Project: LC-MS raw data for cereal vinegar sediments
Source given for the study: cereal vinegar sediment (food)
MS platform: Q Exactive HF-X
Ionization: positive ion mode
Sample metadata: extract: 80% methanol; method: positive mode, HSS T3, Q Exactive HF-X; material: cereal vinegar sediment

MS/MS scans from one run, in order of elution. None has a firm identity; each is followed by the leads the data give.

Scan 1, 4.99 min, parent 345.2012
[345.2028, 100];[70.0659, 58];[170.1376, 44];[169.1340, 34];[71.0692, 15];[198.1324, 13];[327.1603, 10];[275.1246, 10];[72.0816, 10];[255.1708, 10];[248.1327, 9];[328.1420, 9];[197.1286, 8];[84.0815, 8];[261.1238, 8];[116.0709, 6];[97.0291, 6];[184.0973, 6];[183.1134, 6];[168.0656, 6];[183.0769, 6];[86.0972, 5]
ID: Low-mass fragments fit 169.1340 C9H17N2O+, 116.0709 C5H10NO2+, 97.0291 C5H5O2+, 86.0972 C5H12N+, 84.0815 C5H10N+, 72.0816 C4H10N+, 70.0659 C4H8N+.

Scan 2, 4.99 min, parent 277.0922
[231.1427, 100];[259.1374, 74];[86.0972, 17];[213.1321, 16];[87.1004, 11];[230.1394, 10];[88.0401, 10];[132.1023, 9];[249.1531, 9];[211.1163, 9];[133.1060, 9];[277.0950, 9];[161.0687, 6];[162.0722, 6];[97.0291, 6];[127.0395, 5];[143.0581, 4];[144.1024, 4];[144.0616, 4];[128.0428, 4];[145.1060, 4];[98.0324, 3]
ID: Low-mass fragments fit 97.0291 C5H5O2+, 88.0401 C3H6NO2+, 86.0972 C5H12N+.

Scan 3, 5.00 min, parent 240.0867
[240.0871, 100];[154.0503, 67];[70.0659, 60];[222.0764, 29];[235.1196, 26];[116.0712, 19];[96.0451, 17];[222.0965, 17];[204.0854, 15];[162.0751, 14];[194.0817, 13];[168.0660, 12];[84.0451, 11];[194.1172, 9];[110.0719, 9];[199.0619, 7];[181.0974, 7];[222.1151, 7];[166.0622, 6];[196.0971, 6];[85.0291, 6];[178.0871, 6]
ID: Tentative composition C11H14NO5+.
Peaks:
240.0871 C11H14NO5+ (precursor)
222.0764 C11H12NO4+ (loss of H2O)
199.0619 C9H11O5+ (loss of C2H3N)
196.0971 C10H14NO3+ (loss of CO2)
194.0817 C10H12NO3+ (loss of CH2O2)
178.0871 C10H12NO2+ (loss of CH2O3)
168.0660 C8H10NO3+ (loss of C3H4O2)
154.0503 C7H8NO3+ (loss of C4H6O2)
116.0712 C5H10NO2+ (loss of C6H4O3)
96.0451 C5H6NO+ (loss of C6H8O4)
85.0291 C4H5O2+ (loss of C7H9NO3)
84.0451 C4H6NO+ (loss of C7H8O4)
70.0659 C4H8N+ (loss of C7H6O5)

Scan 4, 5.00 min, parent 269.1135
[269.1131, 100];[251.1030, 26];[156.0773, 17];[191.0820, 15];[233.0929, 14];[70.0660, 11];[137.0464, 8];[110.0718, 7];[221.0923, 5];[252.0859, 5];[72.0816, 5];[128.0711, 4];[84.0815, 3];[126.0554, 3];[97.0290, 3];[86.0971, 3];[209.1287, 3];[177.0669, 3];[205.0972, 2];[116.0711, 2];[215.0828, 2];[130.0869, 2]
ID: Tentative composition C12H17N2O5+. A better scan would help confirm this.
Peaks:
269.1131 C12H17N2O5+ (precursor)
251.1030 C12H15N2O4+ (loss of H2O)
233.0929 C12H13N2O3+ (loss of 2 H2O)
221.0923 C11H13N2O3+ (loss of CH4O2)
215.0828 C12H11N2O2+ (loss of 3 H2O)
205.0972 C11H13N2O2+ (loss of CH2O2 + H2O)
191.0820 C10H11N2O2+ (loss of C2H6O3)
177.0669 C9H9N2O2+ (loss of C3H8O3)
130.0869 C6H12NO2+ (loss of C6H5NO3)
128.0711 C6H10NO2+ (loss of C6H7NO3)
126.0554 C6H8NO2+ (loss of C6H9NO3)
116.0711 C5H10NO2+ (loss of C7H7NO3)
97.0290 C5H5O2+ (loss of C7H12N2O3)
86.0971 C5H12N+ (loss of C7H5NO5)
84.0815 C5H10N+ (loss of C7H7NO5)
72.0816 C4H10N+ (loss of C8H7NO5)
70.0660 C4H8N+ (loss of C8H9NO5)

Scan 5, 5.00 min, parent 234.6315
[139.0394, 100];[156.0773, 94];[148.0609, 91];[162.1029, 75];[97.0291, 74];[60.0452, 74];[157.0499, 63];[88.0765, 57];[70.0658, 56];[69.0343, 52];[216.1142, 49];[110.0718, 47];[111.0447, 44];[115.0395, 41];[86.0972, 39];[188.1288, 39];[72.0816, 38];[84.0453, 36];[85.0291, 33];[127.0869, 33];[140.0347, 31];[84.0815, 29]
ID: Unknown.

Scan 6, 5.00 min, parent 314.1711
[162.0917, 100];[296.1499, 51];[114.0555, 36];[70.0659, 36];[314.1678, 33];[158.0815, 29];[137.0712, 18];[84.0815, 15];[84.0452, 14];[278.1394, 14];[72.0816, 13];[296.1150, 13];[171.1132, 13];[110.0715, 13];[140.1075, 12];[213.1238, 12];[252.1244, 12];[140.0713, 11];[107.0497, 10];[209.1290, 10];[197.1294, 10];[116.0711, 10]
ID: Likely formula C14H23N3O5 ([M+H]+, ion C14H24N3O5+).
Peaks:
252.1244 C13H18NO4+ (loss of CH6N2O)
213.1238 C10H17N2O3+ (loss of C4H7NO2)
209.1290 C11H17N2O2+ (loss of C3H7NO3)
197.1294 C10H17N2O2+ (loss of C4H7NO3)
171.1132 C8H15N2O2+ (loss of C6H9NO3)
162.0917 C10H12NO+ (loss of C4H12N2O4)
158.0815 C7H12NO3+ (loss of C7H12N2O2)
140.1075 C8H14NO+ (loss of C6H10N2O4)
140.0713 C7H10NO2+ (loss of C7H14N2O3)
137.0712 C7H9N2O+ (loss of C7H15NO4)
116.0711 C5H10NO2+ (loss of C9H14N2O3)
114.0555 C5H8NO2+
110.0715 C5H8N3+
107.0497 C7H7O+
84.0815 C5H10N+
84.0452 C4H6NO+
72.0816 C4H10N+
70.0659 C4H8N+

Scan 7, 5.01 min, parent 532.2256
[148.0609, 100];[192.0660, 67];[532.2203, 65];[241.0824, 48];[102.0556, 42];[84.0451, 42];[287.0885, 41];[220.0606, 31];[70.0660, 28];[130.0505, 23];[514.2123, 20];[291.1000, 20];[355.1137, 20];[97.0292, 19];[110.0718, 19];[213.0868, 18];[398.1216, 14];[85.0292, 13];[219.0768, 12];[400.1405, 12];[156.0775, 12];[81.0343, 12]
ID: Candidate ion formulas, none certain: C22H30N9O7+ 0.18. Low-mass fragments fit 156.0775 C6H10N3O2+, 148.0609 C5H10NO4+, 130.0505 C5H8NO3+, 110.0718 C5H8N3+, 102.0556 C4H8NO2+, 97.0292 C5H5O2+, 85.0292 C4H5O2+, 84.0451 C4H6NO+, 81.0343 C5H5O+, 70.0660 C4H8N+.

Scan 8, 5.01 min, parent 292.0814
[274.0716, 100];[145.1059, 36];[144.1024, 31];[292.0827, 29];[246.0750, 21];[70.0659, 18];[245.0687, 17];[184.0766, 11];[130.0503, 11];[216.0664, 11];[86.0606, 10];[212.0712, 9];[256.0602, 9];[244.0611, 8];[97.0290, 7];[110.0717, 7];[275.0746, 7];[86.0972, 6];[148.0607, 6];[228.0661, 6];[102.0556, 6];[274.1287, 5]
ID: Likely formula C14H13NO6 ([M+H]+, ion C14H14NO6+).
Peaks:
292.0827 C14H14NO6+ (precursor)
274.0716 C14H12NO5+ (loss of H2O)
245.0687 C13H11NO4+•
244.0611 C13H10NO4+ (loss of CH4O2)
228.0661 C13H10NO3+ (loss of CH2O2 + H2O)
216.0664 C12H10NO3+ (loss of C2H4O3)
212.0712 C13H10NO2+ (loss of CH4O4)
184.0766 C12H10NO+ (loss of C2H4O5)
130.0503 C5H8NO3+ (loss of C9H6O3)
102.0556 C4H8NO2+ (loss of C10H6O4)
97.0290 C5H5O2+ (loss of C9H9NO4)
86.0606 C4H8NO+
70.0659 C4H8N+

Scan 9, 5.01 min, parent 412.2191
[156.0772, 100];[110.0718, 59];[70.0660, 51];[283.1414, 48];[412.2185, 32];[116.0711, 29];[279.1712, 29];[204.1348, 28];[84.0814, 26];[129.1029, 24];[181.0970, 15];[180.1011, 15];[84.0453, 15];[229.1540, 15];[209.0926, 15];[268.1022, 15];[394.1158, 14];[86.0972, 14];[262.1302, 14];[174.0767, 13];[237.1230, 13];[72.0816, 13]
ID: Candidate ion formulas, none certain: C18H30N5O6+ 0.18. Low-mass fragments fit 156.0772 C6H10N3O2+, 129.1029 C6H13N2O+, 116.0711 C5H10NO2+, 110.0718 C5H8N3+, 86.0972 C5H12N+, 84.0814 C5H10N+, 84.0453 C4H6NO+, 72.0816 C4H10N+, 70.0660 C4H8N+.

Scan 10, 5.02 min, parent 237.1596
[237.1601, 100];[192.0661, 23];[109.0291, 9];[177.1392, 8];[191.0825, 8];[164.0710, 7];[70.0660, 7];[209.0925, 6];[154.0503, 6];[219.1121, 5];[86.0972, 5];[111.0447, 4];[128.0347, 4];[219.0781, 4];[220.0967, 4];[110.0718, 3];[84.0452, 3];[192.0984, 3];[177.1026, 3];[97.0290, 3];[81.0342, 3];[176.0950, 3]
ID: Mass differences fit C2H4O2 to 177.1392. Low-mass fragments fit 111.0447 C6H7O2+, 109.0291 C6H5O2+, 97.0290 C5H5O2+, 86.0972 C5H12N+, 84.0452 C4H6NO+, 81.0342 C5H5O+, 70.0660 C4H8N+.

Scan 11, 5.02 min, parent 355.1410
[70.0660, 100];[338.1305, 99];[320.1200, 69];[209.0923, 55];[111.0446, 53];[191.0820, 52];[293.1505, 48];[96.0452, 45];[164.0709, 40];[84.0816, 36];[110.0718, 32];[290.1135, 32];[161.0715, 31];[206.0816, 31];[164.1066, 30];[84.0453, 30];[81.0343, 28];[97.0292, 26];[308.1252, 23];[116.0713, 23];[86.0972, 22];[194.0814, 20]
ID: Low-mass fragments fit 116.0713 C5H10NO2+, 111.0446 C6H7O2+, 110.0718 C5H8N3+, 97.0292 C5H5O2+, 96.0452 C5H6NO+, 86.0972 C5H12N+, 84.0816 C5H10N+, 84.0453 C4H6NO+, 81.0343 C5H5O+, 70.0660 C4H8N+.

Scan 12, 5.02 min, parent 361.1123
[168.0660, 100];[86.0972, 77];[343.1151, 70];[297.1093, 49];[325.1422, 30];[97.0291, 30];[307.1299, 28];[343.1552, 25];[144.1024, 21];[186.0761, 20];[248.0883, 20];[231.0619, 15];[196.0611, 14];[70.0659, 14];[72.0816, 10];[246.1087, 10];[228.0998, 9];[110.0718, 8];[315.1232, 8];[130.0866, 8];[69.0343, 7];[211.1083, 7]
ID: Low-mass fragments fit 168.0660 C8H10NO3+, 144.1024 C7H14NO2+, 130.0866 C6H12NO2+, 110.0718 C5H8N3+, 97.0291 C5H5O2+, 86.0972 C5H12N+, 72.0816 C4H10N+, 70.0659 C4H8N+, 69.0343 C4H5O+.

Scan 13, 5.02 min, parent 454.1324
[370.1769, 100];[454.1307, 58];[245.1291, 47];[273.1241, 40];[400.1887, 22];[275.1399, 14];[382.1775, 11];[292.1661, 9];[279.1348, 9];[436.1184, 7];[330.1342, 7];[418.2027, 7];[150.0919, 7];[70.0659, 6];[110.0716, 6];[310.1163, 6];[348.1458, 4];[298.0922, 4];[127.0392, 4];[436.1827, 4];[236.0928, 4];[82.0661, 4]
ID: Low-mass fragments fit 150.0919 C9H12NO+, 110.0716 C5H8N3+, 70.0659 C4H8N+.

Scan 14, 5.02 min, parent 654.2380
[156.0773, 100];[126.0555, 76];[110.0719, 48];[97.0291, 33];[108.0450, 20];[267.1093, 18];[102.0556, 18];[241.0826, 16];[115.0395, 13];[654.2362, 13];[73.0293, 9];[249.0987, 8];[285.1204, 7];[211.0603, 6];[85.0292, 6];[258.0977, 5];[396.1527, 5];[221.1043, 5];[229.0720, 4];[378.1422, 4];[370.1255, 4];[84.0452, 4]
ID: Low-mass fragments fit 156.0773 C6H10N3O2+, 126.0555 C6H8NO2+, 115.0395 C5H7O3+, 110.0719 C5H8N3+, 108.0450 C6H6NO+, 102.0556 C4H8NO2+, 97.0291 C5H5O2+, 85.0292 C4H5O2+, 73.0293 C3H5O2+.

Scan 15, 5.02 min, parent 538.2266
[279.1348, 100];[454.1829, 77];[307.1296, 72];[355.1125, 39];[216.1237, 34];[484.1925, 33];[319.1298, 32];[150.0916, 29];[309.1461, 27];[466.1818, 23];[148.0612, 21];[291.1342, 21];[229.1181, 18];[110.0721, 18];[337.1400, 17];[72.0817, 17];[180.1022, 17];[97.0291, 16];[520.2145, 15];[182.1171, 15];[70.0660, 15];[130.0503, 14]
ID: Low-mass fragments fit 150.0916 C9H12NO+, 148.0612 C5H10NO4+, 130.0503 C5H8NO3+, 110.0721 C5H8N3+, 97.0291 C5H5O2+, 70.0660 C4H8N+.

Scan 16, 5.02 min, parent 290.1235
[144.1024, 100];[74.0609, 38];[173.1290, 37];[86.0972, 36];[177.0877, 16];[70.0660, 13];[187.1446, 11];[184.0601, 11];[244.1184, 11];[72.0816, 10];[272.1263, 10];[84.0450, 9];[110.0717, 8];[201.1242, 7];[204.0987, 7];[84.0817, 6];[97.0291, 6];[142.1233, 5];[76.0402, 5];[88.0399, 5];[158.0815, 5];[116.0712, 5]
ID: Tentative composition C12H20NO7+.
Peaks:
244.1184 C11H18NO5+ (loss of CH2O2)
158.0815 C7H12NO3+ (loss of C5H8O4)
144.1024 C7H14NO2+ (loss of C5H6O5)
142.1233 C8H16NO+ (loss of C4H4O6)
116.0712 C5H10NO2+ (loss of C7H10O5)
97.0291 C5H5O2+ (loss of C7H15NO5)
88.0399 C3H6NO2+
86.0972 C5H12N+
84.0817 C5H10N+
84.0450 C4H6NO+
76.0402 C2H6NO2+
74.0609 C3H8NO+
72.0816 C4H10N+
70.0660 C4H8N+

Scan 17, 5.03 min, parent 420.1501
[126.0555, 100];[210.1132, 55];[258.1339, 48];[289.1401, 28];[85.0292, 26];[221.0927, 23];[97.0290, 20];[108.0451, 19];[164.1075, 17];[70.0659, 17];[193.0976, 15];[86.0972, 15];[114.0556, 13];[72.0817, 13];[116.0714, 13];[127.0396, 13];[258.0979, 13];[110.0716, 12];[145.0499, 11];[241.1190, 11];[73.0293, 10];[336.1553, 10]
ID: Mass differences fit C6H10O5 to 258.0979. Low-mass fragments fit 164.1075 C10H14NO+, 127.0396 C6H7O3+, 126.0555 C6H8NO2+, 116.0714 C5H10NO2+, 114.0556 C5H8NO2+, 110.0716 C5H8N3+, 108.0451 C6H6NO+, 97.0290 C5H5O2+, 86.0972 C5H12N+, 85.0292 C4H5O2+, 70.0659 C4H8N+.

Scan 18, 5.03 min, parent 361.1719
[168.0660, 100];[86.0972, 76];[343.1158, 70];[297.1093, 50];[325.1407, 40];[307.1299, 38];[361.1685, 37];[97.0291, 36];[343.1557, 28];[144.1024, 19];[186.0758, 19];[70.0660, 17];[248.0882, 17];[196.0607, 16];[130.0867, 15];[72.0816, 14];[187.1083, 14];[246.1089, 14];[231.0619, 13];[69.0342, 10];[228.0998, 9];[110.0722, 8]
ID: Low-mass fragments fit 168.0660 C8H10NO3+, 144.1024 C7H14NO2+, 130.0867 C6H12NO2+, 110.0722 C5H8N3+, 97.0291 C5H5O2+, 86.0972 C5H12N+, 72.0816 C4H10N+, 70.0660 C4H8N+, 69.0342 C4H5O+.

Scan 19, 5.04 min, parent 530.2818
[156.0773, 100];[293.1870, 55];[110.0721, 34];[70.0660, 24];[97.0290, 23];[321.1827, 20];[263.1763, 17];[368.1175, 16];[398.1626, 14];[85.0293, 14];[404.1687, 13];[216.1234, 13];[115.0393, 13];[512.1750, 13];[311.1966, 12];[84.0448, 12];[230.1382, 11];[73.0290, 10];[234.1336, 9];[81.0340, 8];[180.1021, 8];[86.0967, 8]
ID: Candidate ion formulas, none certain: C23H40N5O9+ 0.10. Low-mass fragments fit 156.0773 C6H10N3O2+, 115.0393 C5H7O3+, 110.0721 C5H8N3+, 97.0290 C5H5O2+, 86.0967 C5H12N+, 85.0293 C4H5O2+, 84.0448 C4H6NO+, 81.0340 C5H5O+, 73.0290 C3H5O2+.

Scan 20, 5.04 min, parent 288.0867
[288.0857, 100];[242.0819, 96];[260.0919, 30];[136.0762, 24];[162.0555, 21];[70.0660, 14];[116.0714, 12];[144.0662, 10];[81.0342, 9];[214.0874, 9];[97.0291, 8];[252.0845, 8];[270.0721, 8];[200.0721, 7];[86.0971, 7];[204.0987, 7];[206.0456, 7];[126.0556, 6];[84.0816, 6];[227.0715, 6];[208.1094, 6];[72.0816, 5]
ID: Mass differences fit CO to 260.0919, CH2O2 to 242.0819. Low-mass fragments fit 144.0662 C6H10NO3+, 136.0762 C8H10NO+, 126.0556 C6H8NO2+, 116.0714 C5H10NO2+, 97.0291 C5H5O2+, 86.0971 C5H12N+, 84.0816 C5H10N+, 81.0342 C5H5O+, 72.0816 C4H10N+, 70.0660 C4H8N+.

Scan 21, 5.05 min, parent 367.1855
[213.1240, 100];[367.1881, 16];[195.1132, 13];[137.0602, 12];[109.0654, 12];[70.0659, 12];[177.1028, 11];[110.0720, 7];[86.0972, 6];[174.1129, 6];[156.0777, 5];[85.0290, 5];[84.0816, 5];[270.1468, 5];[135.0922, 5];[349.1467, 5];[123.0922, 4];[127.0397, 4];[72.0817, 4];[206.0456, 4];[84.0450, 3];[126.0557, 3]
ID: Candidate ion formulas, none certain: C18H27N2O6+ 0.21. Low-mass fragments fit 174.1129 C8H16NO3+, 156.0777 C6H10N3O2+, 110.0720 C5H8N3+, 109.0654 C7H9O+, 86.0972 C5H12N+, 85.0290 C4H5O2+, 84.0816 C5H10N+, 70.0659 C4H8N+.

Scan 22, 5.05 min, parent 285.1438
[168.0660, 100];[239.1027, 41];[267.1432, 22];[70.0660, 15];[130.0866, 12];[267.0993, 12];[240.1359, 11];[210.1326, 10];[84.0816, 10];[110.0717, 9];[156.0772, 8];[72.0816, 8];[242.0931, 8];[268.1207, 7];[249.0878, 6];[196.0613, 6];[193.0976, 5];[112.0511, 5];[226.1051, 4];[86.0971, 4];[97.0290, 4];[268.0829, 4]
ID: Mass differences fit C2H6O to 239.1027. Low-mass fragments fit 168.0660 C8H10NO3+, 130.0866 C6H12NO2+, 110.0717 C5H8N3+, 84.0816 C5H10N+, 72.0816 C4H10N+, 70.0660 C4H8N+.
